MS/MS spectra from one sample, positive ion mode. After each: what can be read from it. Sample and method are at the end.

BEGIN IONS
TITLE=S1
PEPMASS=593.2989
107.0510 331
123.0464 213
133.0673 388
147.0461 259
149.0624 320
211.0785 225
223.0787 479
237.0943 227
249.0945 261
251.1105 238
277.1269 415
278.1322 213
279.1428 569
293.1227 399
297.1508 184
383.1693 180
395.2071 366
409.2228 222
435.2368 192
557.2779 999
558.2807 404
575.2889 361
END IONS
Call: Ranked ion formulas (unconfirmed): C28H49O11S+ (score 0.51, explains 100%). If right, neutral C28H48O11S, [M+H]+. If C28H49O11S+: main product ions: 575.2889 C28H47O10S+, 557.2779 C28H45O9S+, 237.0943 C13H17O2S+, 223.0787 C12H15O2S+, 149.0624 C6H13O2S+, 133.0673 C6H13OS+. Precursor loses H2O to 575.2889, 2 H2O to 557.2779. RT 324 s.

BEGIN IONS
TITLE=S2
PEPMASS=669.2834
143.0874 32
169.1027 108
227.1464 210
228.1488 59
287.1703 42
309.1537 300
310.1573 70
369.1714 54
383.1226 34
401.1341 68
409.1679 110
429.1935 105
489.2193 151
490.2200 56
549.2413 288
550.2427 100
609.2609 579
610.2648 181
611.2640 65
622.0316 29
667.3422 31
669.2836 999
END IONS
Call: Precursor loses C2H4O2 to 609.2609, C6H12O6 to 489.2193. RT 320 s.

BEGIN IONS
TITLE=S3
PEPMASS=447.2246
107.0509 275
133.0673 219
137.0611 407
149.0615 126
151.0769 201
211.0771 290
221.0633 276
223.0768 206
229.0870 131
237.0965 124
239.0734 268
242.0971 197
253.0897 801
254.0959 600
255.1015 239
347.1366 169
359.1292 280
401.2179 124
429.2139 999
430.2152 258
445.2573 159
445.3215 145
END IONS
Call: Ranked ion formulas (unconfirmed): C25H35O5S+ (score 0.11, explains 89%). Precursor loses H2O to 429.2139, CH2O2 to 401.2179. RT 329 s.

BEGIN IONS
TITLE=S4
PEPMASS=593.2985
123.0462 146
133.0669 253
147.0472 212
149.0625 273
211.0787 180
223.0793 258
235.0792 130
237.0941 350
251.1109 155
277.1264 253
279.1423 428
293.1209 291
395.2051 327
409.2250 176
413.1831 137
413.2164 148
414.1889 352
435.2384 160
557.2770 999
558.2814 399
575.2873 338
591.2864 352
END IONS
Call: Ranked ion formulas (unconfirmed): C28H49O11S+ (score 0.50, explains 100%). If right, neutral C28H48O11S, [M+H]+. Precursor loses H2O to 575.2873, 2 H2O to 557.2770. RT 327 s.

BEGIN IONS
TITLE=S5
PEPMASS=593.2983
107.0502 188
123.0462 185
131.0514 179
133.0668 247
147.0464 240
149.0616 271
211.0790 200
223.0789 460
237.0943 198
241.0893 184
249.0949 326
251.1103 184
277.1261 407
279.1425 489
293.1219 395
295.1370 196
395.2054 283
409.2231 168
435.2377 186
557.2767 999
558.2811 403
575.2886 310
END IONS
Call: Ranked ion formulas (unconfirmed): C28H49O11S+ (score 0.47, explains 100%). Precursor loses H2O to 575.2886, 2 H2O to 557.2767. RT 323 s.

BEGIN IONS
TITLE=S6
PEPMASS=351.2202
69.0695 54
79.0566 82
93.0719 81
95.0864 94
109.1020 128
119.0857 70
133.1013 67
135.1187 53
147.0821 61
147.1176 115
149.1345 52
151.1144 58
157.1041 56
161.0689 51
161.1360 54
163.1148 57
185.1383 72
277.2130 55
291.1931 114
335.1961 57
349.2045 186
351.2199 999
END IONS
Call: Fragments: 291.1931 C18H27O3+, 147.1176 C11H15+, 109.1020 C8H13+, 95.0864 C7H11+. Ion formula probably C20H31O5+. RT 330 s.

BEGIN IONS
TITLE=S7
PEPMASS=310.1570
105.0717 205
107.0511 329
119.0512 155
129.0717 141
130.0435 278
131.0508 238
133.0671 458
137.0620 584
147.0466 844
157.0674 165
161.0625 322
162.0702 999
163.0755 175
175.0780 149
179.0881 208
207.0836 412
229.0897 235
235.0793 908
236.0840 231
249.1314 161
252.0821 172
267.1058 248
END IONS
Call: Ranked ion formulas (unconfirmed): C15H24N3O2S+ (score 0.09, explains 100%). RT 321 s.

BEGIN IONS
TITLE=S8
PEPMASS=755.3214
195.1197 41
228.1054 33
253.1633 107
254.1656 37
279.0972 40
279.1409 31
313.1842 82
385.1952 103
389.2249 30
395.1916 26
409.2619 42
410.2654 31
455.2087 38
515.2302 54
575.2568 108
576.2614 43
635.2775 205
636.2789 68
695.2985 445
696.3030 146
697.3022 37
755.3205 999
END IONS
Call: Precursor loses C2H4O2 to 695.2985, C6H12O6 to 575.2568. RT 331 s.

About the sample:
Species: Homo sapiens
Acquired on: maXis
Preparation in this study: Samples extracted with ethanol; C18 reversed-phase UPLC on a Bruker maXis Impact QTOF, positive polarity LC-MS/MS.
Clinical group: healthy late preterm infant
Method: C18 RP-UPLC maXis Impact positive mode
Material: oral cavity swab
MassIVE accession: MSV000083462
